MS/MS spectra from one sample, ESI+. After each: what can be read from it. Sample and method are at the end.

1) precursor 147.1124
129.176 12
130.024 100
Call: Best ion formula, uncertain: C6H15N2O2+. This scan alone may not settle the call. Much of the strong signal is not assigned to this ion. Eluted at 10.4 min. CE 35.

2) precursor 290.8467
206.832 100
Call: Reads as inorganic or metal-containing ion. This scan alone may not settle the call. (p = 0.78). Eluted at 10.7 min. CE 35.

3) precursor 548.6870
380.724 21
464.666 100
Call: Reads as inorganic or metal-containing ion. (p = 0.65). Eluted at 10.8 min. CE 35.

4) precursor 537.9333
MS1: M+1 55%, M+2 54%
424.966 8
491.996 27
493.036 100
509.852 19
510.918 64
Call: Reads as inorganic or metal-containing ion. This scan alone may not settle the call. (p = 0.78). Eluted at 10.0 min. CE 35.

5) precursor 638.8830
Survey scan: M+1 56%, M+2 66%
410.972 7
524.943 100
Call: Reads as inorganic or metal-containing ion. This scan alone may not settle the call. (p = 0.78). Eluted at 10.0 min. CE 35.

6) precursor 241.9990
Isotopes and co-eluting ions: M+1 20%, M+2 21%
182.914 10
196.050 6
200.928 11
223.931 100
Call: Reads as inorganic or metal-containing ion. This scan alone may not settle the call. (p = 0.78). Eluted at 10.4 min. CE 35.

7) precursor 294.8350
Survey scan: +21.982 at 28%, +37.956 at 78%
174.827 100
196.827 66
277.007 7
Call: Reads as inorganic or metal-containing ion. (p = 0.65). Eluted at 10.6 min. CE 35.

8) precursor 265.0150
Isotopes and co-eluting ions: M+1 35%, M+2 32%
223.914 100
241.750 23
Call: Reads as inorganic or metal-containing ion. This scan alone may not settle the call. (p = 0.78). Eluted at 10.3 min. CE 35.

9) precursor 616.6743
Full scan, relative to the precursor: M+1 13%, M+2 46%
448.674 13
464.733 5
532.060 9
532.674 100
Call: Reads as inorganic or metal-containing ion. (p = 0.65). Eluted at 10.8 min. CE 35.

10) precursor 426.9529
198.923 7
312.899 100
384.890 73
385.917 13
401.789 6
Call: Reads as inorganic or metal-containing ion. (p = 0.65). Eluted at 10.1 min. CE 35.

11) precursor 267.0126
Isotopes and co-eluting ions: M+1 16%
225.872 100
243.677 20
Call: Reads as inorganic or metal-containing ion. This scan alone may not settle the call. (p = 0.78). Eluted at 9.8 min. CE 35.

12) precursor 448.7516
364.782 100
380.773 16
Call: Reads as inorganic or metal-containing ion. (p = 0.65). Eluted at 10.8 min. CE 35.

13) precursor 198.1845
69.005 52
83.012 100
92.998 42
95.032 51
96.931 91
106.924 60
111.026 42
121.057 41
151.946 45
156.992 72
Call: Best ion formula, uncertain: C12H24NO+. This scan alone may not settle the call. Much of the strong signal is not assigned to this ion. The spectrum may be mixed. Eluted at 10.5 min. CE 35.

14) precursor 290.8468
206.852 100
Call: Reads as inorganic or metal-containing ion. This scan alone may not settle the call. (p = 0.78). Eluted at 10.7 min. CE 35.

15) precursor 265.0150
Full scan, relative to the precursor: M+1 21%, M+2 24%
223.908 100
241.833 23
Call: Reads as inorganic or metal-containing ion. This scan alone may not settle the call. (p = 0.78). Eluted at 10.3 min. CE 35.

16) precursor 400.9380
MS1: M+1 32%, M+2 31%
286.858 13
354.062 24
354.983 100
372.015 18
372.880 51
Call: Reads as inorganic or metal-containing ion. (p = 0.65). Eluted at 10.2 min. CE 35.

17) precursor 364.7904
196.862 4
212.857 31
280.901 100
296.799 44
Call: Reads as inorganic or metal-containing ion. (p = 0.65). Eluted at 10.7 min. CE 35.

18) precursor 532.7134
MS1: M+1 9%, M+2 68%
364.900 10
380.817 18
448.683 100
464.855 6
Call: Reads as inorganic or metal-containing ion. (p = 0.65). Eluted at 10.8 min. CE 35.

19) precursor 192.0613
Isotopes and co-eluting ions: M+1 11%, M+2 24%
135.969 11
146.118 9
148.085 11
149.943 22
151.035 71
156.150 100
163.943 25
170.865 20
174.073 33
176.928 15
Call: No annotation. Eluted at 10.3 min. CE 35.

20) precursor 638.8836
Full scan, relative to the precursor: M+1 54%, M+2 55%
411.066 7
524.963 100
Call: Reads as inorganic or metal-containing ion. This scan alone may not settle the call. (p = 0.78). Eluted at 10.0 min. CE 35.

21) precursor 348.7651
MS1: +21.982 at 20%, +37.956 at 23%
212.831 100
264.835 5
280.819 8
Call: Reads as inorganic or metal-containing ion. (p = 0.65). Eluted at 10.7 min. CE 35.

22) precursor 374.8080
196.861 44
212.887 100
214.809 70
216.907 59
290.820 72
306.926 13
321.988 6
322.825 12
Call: Reads as inorganic or metal-containing ion. (p = 0.65). Eluted at 10.8 min. CE 35.

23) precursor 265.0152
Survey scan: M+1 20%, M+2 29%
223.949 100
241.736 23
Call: Reads as inorganic or metal-containing ion. This scan alone may not settle the call. (p = 0.78). Eluted at 9.8 min. CE 35.

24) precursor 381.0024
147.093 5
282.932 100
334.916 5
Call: Reads as inorganic or metal-containing ion. (p = 0.65). Eluted at 10.6 min. CE 35.

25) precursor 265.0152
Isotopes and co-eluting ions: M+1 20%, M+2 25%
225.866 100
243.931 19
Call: Reads as inorganic or metal-containing ion. This scan alone may not settle the call. (p = 0.78). Eluted at 9.8 min. CE 35.

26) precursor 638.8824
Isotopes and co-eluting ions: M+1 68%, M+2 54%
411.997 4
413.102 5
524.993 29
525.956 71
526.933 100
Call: Reads as inorganic or metal-containing ion. (p = 0.80). Eluted at 10.0 min. CE 35.

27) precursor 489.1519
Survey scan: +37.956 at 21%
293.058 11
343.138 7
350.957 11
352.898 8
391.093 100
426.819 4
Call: Candidate ion formulas, none certain: C21H30O11P+, score 0.25. Eluted at 10.6 min. CE 35.

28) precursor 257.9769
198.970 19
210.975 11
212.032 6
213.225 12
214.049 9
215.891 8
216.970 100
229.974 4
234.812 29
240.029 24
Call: Reads as inorganic or metal-containing ion. This scan alone may not settle the call. (p = 0.78). Eluted at 10.3 min. CE 35.

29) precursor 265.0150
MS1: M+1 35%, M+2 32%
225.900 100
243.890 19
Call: Reads as inorganic or metal-containing ion. This scan alone may not settle the call. (p = 0.78). Eluted at 10.4 min. CE 35.

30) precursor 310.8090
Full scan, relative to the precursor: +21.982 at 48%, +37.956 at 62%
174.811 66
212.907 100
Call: Reads as inorganic or metal-containing ion. (p = 0.65). Eluted at 10.6 min. CE 35.

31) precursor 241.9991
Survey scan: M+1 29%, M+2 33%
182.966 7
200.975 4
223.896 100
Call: Reads as inorganic or metal-containing ion. This scan alone may not settle the call. (p = 0.78). Eluted at 9.8 min. CE 35.

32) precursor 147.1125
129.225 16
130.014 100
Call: Best ion formula, uncertain: C6H15N2O2+. Much of the strong signal is not assigned to this ion. Eluted at 10.4 min. CE 35.

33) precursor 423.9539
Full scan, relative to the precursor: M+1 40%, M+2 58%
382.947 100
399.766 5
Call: Reads as inorganic or metal-containing ion. (p = 0.65). Eluted at 9.8 min. CE 35.

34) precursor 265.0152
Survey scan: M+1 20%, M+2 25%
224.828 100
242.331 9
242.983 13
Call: Reads as inorganic or metal-containing ion. This scan alone may not settle the call. (p = 0.78). Eluted at 9.8 min. CE 35.

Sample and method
Listed for the study as a whole: Petroselinum crispum, blank sample
MS platform: LTQ-FT (Thermo Fisher Scientific)
Sample: organism: Petroselinum crispum; treatment: cultivation shelf grown; cultivar: Paramount
Title: LC-MS analysis of parsley
